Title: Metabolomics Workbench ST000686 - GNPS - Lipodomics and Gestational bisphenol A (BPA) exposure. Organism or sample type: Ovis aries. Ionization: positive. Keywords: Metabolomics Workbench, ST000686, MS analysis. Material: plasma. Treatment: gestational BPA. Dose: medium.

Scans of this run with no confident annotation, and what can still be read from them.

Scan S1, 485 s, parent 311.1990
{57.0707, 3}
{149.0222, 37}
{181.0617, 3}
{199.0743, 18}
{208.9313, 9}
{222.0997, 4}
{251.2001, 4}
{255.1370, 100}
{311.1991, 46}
Neutral losses: C4H8 to 255.1370. Formula candidates: C14H32O5P+ 0.25.

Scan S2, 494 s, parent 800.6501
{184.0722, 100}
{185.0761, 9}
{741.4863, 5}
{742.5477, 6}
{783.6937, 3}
Tentative composition C46H91NO7P+.
Peaks:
- m/z 184.0722 C5H15NO4P+

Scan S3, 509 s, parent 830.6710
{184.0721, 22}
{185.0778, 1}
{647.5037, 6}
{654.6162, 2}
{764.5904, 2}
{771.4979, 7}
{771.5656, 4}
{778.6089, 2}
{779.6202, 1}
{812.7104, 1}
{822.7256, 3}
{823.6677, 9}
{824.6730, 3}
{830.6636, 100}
Ion C47H93NO8P+, likely [M+H]+ of C47H92NO8P; structure open.
Peaks:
- m/z 830.6636 C47H93NO8P+ (precursor)
- m/z 778.6089 C46H85NO6P+ loss of CH8O2
- m/z 764.5904 C45H83NO6P+ loss of C2H10O2
- m/z 654.6162 C44H80NO2+ loss of C3H13O6P
- m/z 647.5037 C36H72O7P+ loss of C11H21NO
- m/z 184.0721 C5H15NO4P+
